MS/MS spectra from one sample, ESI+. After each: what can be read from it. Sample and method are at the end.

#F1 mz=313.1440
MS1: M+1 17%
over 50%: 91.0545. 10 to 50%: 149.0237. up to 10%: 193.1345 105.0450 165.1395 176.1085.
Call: Likely Benzyl butyl phthalate, CCCCOC(=O)c1ccccc1C(=O)OCc1ccccc1 or a close isomer (C19H20O4, [M+H]+). Class: Benzene and substituted derivatives. Retention time: 11.0 min. CE 40.
Ranked candidates for C19H20O4 [M+H]+: Benzyl butyl phthalate, CCCCOC(=O)c1ccccc1C(=O)OCc1ccccc1 86%; none of these 14%
Annotated peaks: 149.0237 C8H5O3+ (C11H16O lost); 91.0545 C7H7+

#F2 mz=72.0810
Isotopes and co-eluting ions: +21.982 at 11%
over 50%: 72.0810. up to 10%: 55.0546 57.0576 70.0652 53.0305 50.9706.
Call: Likely formula C4H9N ([M+H]+, ion C4H10N+). Retention time: 11.1 min. CE 40.
Ranked candidates for C4H9N [M+H]+: Pyrrolidine, C1CCNC1 36%; N-methylprop-2-en-1-amine, C=CCNC 4%; none of these 60%
Annotated peaks: 72.0810 precursor; 55.0546 C4H7+ (NH3 lost)

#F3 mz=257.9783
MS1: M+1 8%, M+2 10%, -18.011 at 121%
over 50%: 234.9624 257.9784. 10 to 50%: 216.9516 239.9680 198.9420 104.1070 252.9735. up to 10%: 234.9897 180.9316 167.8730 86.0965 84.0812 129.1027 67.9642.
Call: Reads as inorganic or metal-containing ion. Retention time: 11.1 min. CE 40.

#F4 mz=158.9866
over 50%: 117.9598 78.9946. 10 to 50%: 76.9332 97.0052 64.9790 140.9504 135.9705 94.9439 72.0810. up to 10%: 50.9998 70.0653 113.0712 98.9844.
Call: Reads as inorganic or metal-containing ion. The spectrum may be mixed. Retention time: 11.1 min. CE 40.

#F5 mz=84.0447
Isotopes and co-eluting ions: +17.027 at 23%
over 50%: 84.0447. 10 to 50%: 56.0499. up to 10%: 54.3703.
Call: Likely formula C4H5NO ([M+H]+, ion C4H6NO+). This scan alone may not settle the call. Retention time: 11.1 min. CE 40.
Annotated peaks: 84.0447 precursor; 56.0499 C3H6N+ (CO lost)

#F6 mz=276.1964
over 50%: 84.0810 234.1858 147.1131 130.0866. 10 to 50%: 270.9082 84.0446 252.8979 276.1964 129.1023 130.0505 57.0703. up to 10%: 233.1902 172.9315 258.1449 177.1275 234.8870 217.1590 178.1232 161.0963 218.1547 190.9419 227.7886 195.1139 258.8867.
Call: The ion is C17H26NO2+. This scan alone may not settle the call. The spectrum may be mixed. Retention time: 11.1 min. CE 40.
Annotated peaks: 276.1964 precursor; 234.1858 C15H24NO+ (C2H2O lost); 233.1902 C16H25O+ (HNCO lost); 217.1590 C15H21O+ (C2H5NO lost); 178.1232 C11H16NO+ (C6H10O lost); 177.1275 C12H17O+ (C5H9NO lost); 130.0866 C6H12NO2+ (C11H14 lost); 84.0810 C5H10N+ (C12H16O2 lost); 84.0446 C4H6NO+ (C13H20O lost); 57.0703 C4H9+

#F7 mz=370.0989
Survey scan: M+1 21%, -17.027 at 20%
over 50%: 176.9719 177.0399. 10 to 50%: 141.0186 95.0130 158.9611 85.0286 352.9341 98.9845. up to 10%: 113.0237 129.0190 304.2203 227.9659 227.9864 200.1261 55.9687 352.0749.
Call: Low-mass fragments fit 141.0186 C6H5O4+, 129.0190 C5H5O4+, 113.0237 C5H5O3+, 95.0130 C5H3O2+, 85.0286 C4H5O2+. Formula: undetermined. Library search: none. Retention time: 11.1 min. CE 40.

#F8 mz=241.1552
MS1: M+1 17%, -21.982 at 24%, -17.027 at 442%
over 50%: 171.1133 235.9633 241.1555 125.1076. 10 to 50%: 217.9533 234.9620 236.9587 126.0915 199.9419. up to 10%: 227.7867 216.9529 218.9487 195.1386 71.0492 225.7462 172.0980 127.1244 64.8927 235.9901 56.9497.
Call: Best ion formula, uncertain: C12H21N2O3+. Retention time: 11.1 min. CE 40.
Annotated peaks: 241.1555 precursor; 171.1133 C8H15N2O2+ (C4H6O lost); 126.0915 C7H12NO+ (C5H9NO2 lost); 125.1076 C7H13N2+ (C5H8O3 lost)

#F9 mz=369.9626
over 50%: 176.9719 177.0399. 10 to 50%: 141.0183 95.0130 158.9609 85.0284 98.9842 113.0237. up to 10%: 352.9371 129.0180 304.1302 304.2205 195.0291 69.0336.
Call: Low-mass fragments fit 113.0237 C5H5O3+, 95.0130 C5H3O2+, 85.0284 C4H5O2+, 69.0336 C4H5O+. Formula: undetermined. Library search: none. The spectrum may be mixed. Retention time: 11.1 min. CE 40.

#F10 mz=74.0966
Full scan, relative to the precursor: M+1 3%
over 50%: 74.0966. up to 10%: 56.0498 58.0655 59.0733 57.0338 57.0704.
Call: The ion is C4H12N+. Retention time: 11.1 min. CE 40.
Ranked candidates: Tetramethylammonium, C[N+](C)(C)C as [M]+ 30%; N,N-Dimethylethylamine, CCN(C)C as [M+H]+ 9%; none of these 61%
Annotated peaks: 74.0966 precursor; 58.0655 C3H8N+ (CH4 lost); 57.0704 C4H9+ (NH3 lost)

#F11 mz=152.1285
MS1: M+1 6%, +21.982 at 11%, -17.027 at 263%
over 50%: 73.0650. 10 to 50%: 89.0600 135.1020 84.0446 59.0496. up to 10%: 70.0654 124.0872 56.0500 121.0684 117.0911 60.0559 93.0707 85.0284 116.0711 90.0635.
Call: [M+NH4]+ of C6H14O3; a weak lead is 2-(2-Ethoxyethoxy)ethanol, CCOCCOCCO or something close to it. Class: Organooxygen compounds. Retention time: 11.1 min. CE 40.
Ranked candidates for C6H14O3 [M+NH4]+: 2-(2-Ethoxyethoxy)ethanol, CCOCCOCCO 47%; none of these 53%
Annotated peaks: 135.1020 C6H15O3+ (NH3 lost); 117.0911 C6H13O2+ (H2O + NH3 lost); 89.0600 C4H9O2+ (C2H9NO lost); 73.0650 C4H9O+ (C2H9NO2 lost); 59.0496 C3H7O+ (C3H11NO2 lost)

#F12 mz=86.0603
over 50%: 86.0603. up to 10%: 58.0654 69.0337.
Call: Likely formula C4H7NO ([M+H]+, ion C4H8NO+). Retention time: 11.1 min. CE 40.
Ranked candidates for C4H7NO [M+H]+: 2-Pyrrolidinone, OC1=NCCC1 17%; Methacrylamide, C=C(C)C(N)=O 7%; 3-ethylaziridin-2-one, CCC1NC1=O 5%; 3-iminobutan-2-one, CC(=N)C(C)=O 4%; none of these 67%
Annotated peaks: 86.0603 precursor; 69.0337 C4H5O+ (NH3 lost); 58.0654 C3H8N+ (CO lost)

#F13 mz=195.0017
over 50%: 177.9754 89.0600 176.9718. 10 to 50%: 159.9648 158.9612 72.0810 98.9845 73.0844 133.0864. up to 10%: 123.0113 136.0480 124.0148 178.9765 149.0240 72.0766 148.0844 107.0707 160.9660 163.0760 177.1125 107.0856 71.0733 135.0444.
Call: The ion is CH10NO6P2+. The selected precursor is its M+1 isotope peak. The spectrum may be mixed. Retention time: 11.1 min. CE 40.

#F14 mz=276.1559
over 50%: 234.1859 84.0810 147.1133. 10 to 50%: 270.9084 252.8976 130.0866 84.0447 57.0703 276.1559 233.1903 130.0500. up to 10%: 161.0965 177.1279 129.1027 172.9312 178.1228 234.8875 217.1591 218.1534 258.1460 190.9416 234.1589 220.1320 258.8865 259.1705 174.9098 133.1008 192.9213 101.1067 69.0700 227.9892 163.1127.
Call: The ion is C11H22N3O5+. The spectrum may be mixed. Retention time: 11.1 min. CE 40.
Annotated peaks: 276.1559 precursor; 147.1133 C6H15N2O2+ (C5H7NO3 lost); 130.0866 C6H12NO2+ (C5H10N2O3 lost); 130.0500 C5H8NO3+ (C6H14N2O2 lost); 129.1027 C6H13N2O+ (C5H9NO4 lost); 84.0810 C5H10N+ (C6H12N2O5 lost); 84.0447 C4H6NO+ (C7H16N2O4 lost); 57.0703 C4H9+

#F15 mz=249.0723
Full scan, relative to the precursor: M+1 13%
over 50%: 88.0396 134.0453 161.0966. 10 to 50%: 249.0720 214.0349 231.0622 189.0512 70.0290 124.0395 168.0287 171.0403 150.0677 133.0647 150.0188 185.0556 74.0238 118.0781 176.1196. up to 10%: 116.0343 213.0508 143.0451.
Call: [M+H]+ of C8H12N2O7; a weak lead is Aspartyl-Aspartate, NC(CC(=O)O)C(=O)NC(CC(=O)O)C(=O)O or something close to it. Class: Carboxylic acids and derivatives. Retention time: 11.1 min. CE 40.
Ranked candidates for C8H12N2O7 [M+H]+: Aspartyl-Aspartate, NC(CC(=O)O)C(=O)NC(CC(=O)O)C(=O)O 58%; none of these 42%
Annotated peaks: 249.0720 precursor; 231.0622 C8H11N2O6+ (H2O lost); 214.0349 C8H8NO6+ (H2O + NH3 lost); 213.0508 C8H9N2O5+ (2 H2O lost); 189.0512 C6H9N2O5+ (C2H4O2 lost); 185.0556 C7H9N2O4+ (CH2O2 + H2O lost); 171.0403 C6H7N2O4+ (C2H6O3 lost); 168.0287 C7H6NO4+ (CH7NO3 lost); 150.0188 C7H4NO3+ (CH9NO4 lost); 143.0451 C5H7N2O3+ (C3H6O4 lost); 134.0453 C4H8NO4+ (C4H5NO3 lost); 124.0395 C6H6NO2+ (C2H7NO5 lost); 116.0343 C4H6NO3+ (C4H7NO4 lost); 88.0396 C3H6NO2+ (C5H7NO5 lost); 74.0238 C2H4NO2+ (C6H9NO5 lost); 70.0290 C3H4NO+ (C5H9NO6 lost)

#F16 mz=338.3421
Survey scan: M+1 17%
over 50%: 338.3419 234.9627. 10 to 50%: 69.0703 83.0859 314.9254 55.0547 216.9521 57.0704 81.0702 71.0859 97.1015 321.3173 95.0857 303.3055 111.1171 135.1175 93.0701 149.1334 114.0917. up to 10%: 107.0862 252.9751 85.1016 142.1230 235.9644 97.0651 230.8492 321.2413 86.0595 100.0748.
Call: Best ion formula, uncertain: C22H44NO+. Retention time: 11.1 min. CE 40.
Annotated peaks: 338.3419 precursor; 303.3055 C22H39+ (H2O + NH3 lost); 149.1334 C11H17+ (C11H27NO lost); 142.1230 C8H16NO+ (C14H28 lost); 135.1175 C10H15+; 114.0917 C6H12NO+; 111.1171 C8H15+; 107.0862 C8H11+; 97.1015 C7H13+; 97.0651 C6H9O+; 95.0857 C7H11+; 93.0701 C7H9+; 86.0595 C4H8NO+; 85.1016 C6H13+; 83.0859 C6H11+; 81.0702 C6H9+; 71.0859 C5H11+; 69.0703 C5H9+; 57.0704 C4H9+; 55.0547 C4H7+

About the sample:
Instrument: Thermo Q Exactive HF-X Orbitrap
Run type: pooled QC
Method: positive ion data-dependent MS/MS
This injection: material: Blood (serum); chromatography: HILIC; SeQuant ZIC- pHILIC (150 x 2.1mm,5um)
Project: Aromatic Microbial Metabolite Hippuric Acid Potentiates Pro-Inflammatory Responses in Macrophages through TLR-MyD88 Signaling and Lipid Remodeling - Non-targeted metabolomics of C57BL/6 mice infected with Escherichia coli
